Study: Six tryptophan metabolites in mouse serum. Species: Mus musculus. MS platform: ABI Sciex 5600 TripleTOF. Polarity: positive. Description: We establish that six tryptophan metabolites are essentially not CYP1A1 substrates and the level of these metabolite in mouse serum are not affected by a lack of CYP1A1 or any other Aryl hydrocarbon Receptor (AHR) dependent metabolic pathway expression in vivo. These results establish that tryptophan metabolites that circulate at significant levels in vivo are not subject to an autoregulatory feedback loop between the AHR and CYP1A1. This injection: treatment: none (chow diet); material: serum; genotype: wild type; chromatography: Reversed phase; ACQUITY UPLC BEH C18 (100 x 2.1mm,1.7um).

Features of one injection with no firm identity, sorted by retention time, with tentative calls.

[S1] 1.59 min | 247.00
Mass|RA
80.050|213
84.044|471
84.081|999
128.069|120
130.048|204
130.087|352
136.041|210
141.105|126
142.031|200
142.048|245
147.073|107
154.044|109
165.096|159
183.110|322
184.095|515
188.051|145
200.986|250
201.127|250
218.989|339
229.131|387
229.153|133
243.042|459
Likely inorganic or metal-containing ion. A better scan would help confirm this.

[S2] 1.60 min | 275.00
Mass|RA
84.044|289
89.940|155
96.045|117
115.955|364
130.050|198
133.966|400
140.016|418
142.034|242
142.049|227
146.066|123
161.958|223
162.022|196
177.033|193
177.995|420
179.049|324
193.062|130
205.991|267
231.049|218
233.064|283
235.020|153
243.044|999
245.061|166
Likely inorganic or metal-containing ion. A better scan would help confirm this.

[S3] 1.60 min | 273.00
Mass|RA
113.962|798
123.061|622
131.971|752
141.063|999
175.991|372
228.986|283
Likely inorganic or metal-containing ion. A better scan would help confirm this.

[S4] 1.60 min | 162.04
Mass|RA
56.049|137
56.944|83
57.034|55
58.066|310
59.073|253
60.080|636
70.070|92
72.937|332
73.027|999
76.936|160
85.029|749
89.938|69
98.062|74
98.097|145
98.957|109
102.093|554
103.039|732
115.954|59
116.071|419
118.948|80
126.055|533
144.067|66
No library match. Formula: undetermined. Low-mass fragments fit 103.039 C4H7O3+, 57.034 C3H5O+.

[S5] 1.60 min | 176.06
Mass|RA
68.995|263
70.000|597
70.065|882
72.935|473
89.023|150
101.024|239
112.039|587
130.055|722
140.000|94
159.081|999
Likely inorganic or metal-containing ion. A better scan would help confirm this.

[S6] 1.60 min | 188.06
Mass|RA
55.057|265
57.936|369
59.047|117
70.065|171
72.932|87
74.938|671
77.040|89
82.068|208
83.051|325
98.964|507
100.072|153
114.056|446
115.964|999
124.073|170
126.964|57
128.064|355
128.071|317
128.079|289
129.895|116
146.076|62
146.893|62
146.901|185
Likely inorganic or metal-containing ion. A better scan would help confirm this.

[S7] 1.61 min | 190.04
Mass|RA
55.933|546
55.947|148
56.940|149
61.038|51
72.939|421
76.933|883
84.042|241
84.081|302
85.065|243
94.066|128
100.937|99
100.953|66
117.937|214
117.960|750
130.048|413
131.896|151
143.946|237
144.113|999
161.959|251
Likely inorganic or metal-containing ion. A better scan would help confirm this.

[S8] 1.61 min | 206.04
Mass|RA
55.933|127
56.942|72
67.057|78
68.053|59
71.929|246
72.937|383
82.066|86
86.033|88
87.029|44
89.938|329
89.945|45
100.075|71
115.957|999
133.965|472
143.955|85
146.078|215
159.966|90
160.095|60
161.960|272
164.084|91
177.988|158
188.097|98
Likely inorganic or metal-containing ion.

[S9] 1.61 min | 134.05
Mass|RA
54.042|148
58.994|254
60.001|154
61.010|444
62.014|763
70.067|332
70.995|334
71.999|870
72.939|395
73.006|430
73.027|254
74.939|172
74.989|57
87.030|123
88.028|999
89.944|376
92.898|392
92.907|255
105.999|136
Likely inorganic or metal-containing ion. A better scan would help confirm this.

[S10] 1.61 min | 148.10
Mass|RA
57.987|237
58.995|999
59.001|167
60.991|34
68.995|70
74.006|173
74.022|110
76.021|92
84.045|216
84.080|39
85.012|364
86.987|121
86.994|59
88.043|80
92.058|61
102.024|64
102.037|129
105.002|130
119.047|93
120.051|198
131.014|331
Likely inorganic or metal-containing ion. A better scan would help confirm this.

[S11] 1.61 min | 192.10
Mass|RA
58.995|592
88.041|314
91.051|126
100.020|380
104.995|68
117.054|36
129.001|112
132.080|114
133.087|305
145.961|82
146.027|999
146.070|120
Likely inorganic or metal-containing ion. A better scan would help confirm this. The spectrum may be mixed.

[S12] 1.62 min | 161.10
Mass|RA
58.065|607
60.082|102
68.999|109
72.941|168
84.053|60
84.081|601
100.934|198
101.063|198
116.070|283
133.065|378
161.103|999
Likely inorganic or metal-containing ion. A better scan would help confirm this.

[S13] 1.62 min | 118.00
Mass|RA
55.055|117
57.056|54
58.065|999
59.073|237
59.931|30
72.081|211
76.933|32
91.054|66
Likely inorganic or metal-containing ion. A better scan would help confirm this.

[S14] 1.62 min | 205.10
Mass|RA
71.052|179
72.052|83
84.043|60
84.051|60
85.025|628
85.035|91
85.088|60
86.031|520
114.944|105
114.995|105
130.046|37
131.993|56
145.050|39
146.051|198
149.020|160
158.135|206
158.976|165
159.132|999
Likely inorganic or metal-containing ion. A better scan would help confirm this.

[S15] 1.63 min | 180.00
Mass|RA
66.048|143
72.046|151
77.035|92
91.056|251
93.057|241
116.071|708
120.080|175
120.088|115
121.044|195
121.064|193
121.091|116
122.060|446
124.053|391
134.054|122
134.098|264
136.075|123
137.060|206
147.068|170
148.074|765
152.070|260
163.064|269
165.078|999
Likely inorganic or metal-containing ion. A better scan would help confirm this.
